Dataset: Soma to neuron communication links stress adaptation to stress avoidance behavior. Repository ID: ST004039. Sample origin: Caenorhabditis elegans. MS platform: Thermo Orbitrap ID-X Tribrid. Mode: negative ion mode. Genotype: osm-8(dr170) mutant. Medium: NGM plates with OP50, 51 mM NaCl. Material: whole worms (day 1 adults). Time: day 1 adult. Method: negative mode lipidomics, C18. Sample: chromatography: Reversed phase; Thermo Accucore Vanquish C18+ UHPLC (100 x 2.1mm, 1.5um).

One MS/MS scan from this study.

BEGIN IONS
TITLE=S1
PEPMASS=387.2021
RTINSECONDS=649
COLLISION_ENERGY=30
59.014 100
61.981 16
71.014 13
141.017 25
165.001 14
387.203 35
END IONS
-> Tentative composition C19H31O8-. The spectrum may be mixed.
Annotated peaks: 59.014 C2H3O2-; 71.014 C3H3O2-; 387.203 C19H31O8- precursor
